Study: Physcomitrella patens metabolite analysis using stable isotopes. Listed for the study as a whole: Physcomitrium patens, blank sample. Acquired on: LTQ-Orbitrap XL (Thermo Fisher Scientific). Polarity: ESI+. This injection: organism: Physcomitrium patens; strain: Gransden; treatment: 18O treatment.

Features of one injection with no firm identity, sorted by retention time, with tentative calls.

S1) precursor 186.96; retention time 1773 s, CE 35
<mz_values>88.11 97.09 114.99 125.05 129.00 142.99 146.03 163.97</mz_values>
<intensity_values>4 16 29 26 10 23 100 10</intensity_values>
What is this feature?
Likely inorganic or metal-containing ion. This scan alone may not settle the call. (p = 0.78)

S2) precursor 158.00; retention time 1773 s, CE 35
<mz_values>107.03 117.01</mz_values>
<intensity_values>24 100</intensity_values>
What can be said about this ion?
Likely inorganic or metal-containing ion. This scan alone may not settle the call. (p = 0.78)

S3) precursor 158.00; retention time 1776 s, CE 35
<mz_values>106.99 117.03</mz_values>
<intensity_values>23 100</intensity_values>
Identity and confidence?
Likely inorganic or metal-containing ion. This scan alone may not settle the call. (p = 0.78)

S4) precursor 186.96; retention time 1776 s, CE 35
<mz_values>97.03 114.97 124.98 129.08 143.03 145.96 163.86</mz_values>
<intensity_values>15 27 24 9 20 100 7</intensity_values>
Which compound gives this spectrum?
Likely inorganic or metal-containing ion. This scan alone may not settle the call. (p = 0.78)

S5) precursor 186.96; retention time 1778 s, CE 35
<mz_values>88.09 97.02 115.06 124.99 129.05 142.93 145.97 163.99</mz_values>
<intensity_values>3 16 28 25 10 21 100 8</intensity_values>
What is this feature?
Likely inorganic or metal-containing ion. This scan alone may not settle the call. (p = 0.78)

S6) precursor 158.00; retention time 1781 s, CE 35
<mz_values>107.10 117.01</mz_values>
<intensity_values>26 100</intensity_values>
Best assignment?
Likely inorganic or metal-containing ion. This scan alone may not settle the call. (p = 0.78)

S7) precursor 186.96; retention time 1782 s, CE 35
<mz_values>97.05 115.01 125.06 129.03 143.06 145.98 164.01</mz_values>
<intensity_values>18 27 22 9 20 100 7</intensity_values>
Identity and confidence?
Likely inorganic or metal-containing ion. This scan alone may not settle the call. (p = 0.78)

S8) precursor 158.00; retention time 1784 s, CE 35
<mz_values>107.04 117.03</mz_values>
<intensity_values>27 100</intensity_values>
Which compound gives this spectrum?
Likely inorganic or metal-containing ion. This scan alone may not settle the call. (p = 0.78)

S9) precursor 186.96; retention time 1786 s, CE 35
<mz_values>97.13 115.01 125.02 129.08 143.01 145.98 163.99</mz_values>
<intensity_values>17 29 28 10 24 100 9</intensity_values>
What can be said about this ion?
Likely inorganic or metal-containing ion. This scan alone may not settle the call. (p = 0.78)

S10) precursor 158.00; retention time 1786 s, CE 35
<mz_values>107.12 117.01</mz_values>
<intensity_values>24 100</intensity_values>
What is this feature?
Likely inorganic or metal-containing ion. This scan alone may not settle the call. (p = 0.78)

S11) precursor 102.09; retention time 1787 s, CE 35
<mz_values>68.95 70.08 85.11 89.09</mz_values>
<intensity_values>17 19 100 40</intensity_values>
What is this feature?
Tentative composition C5H12NO+. This scan alone may not settle the call.

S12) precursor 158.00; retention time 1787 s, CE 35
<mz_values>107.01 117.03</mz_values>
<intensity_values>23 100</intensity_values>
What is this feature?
Likely inorganic or metal-containing ion. This scan alone may not settle the call. (p = 0.78)

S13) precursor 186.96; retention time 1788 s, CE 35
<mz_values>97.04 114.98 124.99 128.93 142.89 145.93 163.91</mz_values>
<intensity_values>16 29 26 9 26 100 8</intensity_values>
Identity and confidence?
Likely inorganic or metal-containing ion. This scan alone may not settle the call. (p = 0.78)

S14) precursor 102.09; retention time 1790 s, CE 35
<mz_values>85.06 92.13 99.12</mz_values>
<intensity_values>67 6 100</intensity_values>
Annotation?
Tentative composition C5H12NO+.

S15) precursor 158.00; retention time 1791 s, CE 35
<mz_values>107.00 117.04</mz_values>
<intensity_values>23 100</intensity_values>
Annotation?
Likely inorganic or metal-containing ion. This scan alone may not settle the call. (p = 0.78)

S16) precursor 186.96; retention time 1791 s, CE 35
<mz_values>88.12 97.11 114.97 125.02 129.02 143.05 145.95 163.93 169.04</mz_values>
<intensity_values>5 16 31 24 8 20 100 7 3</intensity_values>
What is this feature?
Likely inorganic or metal-containing ion. (p = 0.80)
